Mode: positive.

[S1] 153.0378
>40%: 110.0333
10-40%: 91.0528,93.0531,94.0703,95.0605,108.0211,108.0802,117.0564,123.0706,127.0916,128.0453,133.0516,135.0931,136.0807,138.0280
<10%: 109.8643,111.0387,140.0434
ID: By mass alone: 93.0531 C3H9O3+. No formula scored well. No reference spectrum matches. tR 2.7 min.

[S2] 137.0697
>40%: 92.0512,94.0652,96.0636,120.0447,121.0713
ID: Ion formula probably C7H9N2O+. Much of the strong signal is not assigned to this ion. tR 4.6 min.

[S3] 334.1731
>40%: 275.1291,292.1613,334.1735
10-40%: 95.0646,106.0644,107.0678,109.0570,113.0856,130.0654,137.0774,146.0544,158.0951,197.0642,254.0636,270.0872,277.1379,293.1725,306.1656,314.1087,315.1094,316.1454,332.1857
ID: Neutral losses: C2H2O to 292.1613. No formula scored well. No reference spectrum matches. tR 4.8 min.

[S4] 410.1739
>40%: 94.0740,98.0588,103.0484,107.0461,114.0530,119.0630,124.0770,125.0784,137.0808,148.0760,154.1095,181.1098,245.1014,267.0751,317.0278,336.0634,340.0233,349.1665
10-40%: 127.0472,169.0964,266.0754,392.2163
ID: By mass alone: 124.0770 C7H10NO+, 103.0484 C3H7N2O2+. No formula scored well. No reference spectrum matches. tR 3.8 min.

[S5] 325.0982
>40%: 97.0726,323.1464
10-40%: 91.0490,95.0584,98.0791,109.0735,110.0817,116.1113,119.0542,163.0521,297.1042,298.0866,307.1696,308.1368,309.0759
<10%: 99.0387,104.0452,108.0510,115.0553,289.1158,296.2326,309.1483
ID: Neutral losses: HCN to 298.0866, CO to 297.1042. No formula scored well. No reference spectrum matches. tR 6.9 min.

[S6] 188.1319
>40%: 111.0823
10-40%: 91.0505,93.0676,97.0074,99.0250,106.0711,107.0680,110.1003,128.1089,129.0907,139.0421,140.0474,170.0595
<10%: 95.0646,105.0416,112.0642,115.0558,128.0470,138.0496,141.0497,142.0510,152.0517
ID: Neutral losses: C2H4O2 to 128.1089. No formula scored well. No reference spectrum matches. tR 4.6 min.

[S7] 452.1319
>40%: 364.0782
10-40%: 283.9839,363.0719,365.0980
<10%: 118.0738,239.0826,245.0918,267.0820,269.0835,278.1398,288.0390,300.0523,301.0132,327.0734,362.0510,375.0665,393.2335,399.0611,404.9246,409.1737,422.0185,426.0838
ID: Candidate ion formulas, none certain: C22H23NNaO8+ (score 0.12, explains 70%). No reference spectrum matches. tR 3.0 min.

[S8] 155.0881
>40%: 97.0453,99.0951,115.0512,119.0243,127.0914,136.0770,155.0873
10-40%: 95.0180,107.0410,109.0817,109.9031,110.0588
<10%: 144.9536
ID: Neutral losses: CO to 127.0914, CH2O2 to 109.0817. No formula scored well. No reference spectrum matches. tR 2.2 min.

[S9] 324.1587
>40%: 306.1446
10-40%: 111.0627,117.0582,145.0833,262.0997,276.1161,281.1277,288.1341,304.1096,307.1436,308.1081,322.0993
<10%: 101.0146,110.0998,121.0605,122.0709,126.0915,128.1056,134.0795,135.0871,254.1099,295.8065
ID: Neutral losses: H2O to 306.1446, 2 H2O to 288.1341. By mass alone: 134.0795 C5H12NO3+. No formula scored well. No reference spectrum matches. tR 5.4 min.

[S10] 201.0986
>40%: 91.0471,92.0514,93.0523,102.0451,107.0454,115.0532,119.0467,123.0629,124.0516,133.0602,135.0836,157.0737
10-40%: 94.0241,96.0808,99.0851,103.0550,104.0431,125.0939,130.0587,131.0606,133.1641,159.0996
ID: By mass alone: 96.0808 C6H10N+, 93.0523 C3H9O3+. No formula scored well. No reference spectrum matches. tR 5.7 min.

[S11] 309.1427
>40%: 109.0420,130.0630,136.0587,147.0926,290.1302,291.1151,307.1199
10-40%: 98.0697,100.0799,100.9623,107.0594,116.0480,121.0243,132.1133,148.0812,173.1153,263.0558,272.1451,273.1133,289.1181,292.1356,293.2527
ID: By mass alone: 132.1133 C5H14N3O+. No formula scored well. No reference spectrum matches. tR 5.0 min.

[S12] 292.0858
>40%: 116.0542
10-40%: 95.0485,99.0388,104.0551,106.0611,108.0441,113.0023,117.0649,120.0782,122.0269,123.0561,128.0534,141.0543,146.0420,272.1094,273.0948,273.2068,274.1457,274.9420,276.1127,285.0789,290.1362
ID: Neutral losses: C6H8O6 to 116.0542. No formula scored well. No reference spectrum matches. tR 4.9 min.

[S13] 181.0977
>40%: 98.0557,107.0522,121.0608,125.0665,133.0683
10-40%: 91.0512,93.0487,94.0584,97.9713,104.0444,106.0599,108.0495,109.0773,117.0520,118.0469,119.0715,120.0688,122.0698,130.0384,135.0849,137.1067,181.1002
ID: Ion formula probably C9H13N2O2+. Possibly formed in the source. Much of the strong signal is not assigned to this ion. tR 6.7 min.

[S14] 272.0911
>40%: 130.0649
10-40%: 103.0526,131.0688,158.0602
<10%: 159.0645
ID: No formula scored well. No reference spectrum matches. tR 4.2 min.

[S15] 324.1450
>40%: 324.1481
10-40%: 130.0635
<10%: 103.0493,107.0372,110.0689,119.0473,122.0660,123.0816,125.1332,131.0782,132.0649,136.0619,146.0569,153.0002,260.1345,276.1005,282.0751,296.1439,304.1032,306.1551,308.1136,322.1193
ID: By mass alone: 125.1332 C9H17+, 123.0816 C8H11O+. No formula scored well. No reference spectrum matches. tR 4.4 min.

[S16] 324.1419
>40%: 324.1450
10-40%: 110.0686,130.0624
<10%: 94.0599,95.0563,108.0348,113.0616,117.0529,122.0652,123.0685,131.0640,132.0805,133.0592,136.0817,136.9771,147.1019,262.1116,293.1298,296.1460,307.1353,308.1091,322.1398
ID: Neutral losses: CO to 296.1460. By mass alone: 117.0529 C5H9O3+. No formula scored well. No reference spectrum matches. tR 2.1 min.

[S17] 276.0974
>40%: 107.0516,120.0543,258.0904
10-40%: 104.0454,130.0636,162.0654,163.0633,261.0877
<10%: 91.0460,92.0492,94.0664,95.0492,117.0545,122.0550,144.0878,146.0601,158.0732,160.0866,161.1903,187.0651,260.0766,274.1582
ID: Tentatively C#CC1(O)C(CO)OC(n2nnc3ccccc32)C1O or a related isomer (C13H13N3O4, [M+H]+). Estimated probability 0.69. tR 3.7 min.
Chance of each structure for C13H13N3O4 [M+H]+: C#CC1(O)C(CO)OC(n2nnc3ccccc32)C1O: 0.43; other: 0.57
Assigned peaks: 92.0492 C6H6N+ (loss of C7H8N2O4); 94.0664 C6H8N+ (loss of C7H6N2O4); 95.0492 C6H7O+ (loss of C7H7N3O3); 117.0545 C5H9O3+ (loss of C8H5N3O); 120.0543 C6H6N3+ (loss of C7H8O4); 130.0636 C9H8N+ (loss of C4H6N2O4); 146.0601 C9H8NO+ (loss of C4H6N2O3); 160.0866 C9H10N3+ (loss of C4H4O4); 162.0654 C8H8N3O+ (loss of C5H6O3)

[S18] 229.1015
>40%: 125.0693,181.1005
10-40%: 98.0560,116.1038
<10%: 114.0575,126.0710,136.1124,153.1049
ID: Tentatively cyclo(methionylpropyl), CSCCC1NC(=O)C2CCCN2C1=O or a related isomer (C10H16N2O2S, [M+H]+). Estimated probability 0.54. tR 6.6 min.
Chance of each structure for C10H16N2O2S [M+H]+: cyclo(methionylpropyl), CSCCC1NC(=O)C2CCCN2C1=O: 0.54; other: 0.46
Assigned peaks: 125.0693 C6H9N2O+ (loss of C4H8OS); 136.1124 C9H14N+ (loss of CH3NO2S)

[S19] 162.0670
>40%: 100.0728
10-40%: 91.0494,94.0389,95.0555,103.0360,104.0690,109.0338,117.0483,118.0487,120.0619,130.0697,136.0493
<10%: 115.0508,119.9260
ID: No formula scored well. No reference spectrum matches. tR 3.1 min.

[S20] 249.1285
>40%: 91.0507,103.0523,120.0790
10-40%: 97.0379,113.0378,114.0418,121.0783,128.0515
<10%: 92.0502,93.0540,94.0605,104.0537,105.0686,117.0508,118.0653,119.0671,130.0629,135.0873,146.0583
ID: Candidate ion formulas, none certain: C10H21N2O3S+ (score 0.11, explains 86%). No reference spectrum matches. tR 6.0 min.

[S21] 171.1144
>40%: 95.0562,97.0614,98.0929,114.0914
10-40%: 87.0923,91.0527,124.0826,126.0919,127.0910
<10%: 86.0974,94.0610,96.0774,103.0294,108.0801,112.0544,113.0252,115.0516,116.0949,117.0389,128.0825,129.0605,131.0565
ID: Ion formula probably C8H15N2O2+. Much of the strong signal is not assigned to this ion. tR 5.5 min.

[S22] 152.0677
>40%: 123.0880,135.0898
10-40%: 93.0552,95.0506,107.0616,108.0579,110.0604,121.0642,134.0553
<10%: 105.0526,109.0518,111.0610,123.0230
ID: Neutral losses: H2O to 134.0553. By mass alone: 105.0526 C4H9O3+. No formula scored well. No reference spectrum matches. tR 5.4 min.

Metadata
Organism: Bacteria (unidentified marine isolate)
Mass spectrometer: micrOTOF-Q II
Extract: ethyl acetate
Method: C18 reverse phase, ESI positive, micrOTOF-Q II
Insecticidal activity class: C
Material: bacterial culture extract
Medium: A1 liquid medium
Dataset: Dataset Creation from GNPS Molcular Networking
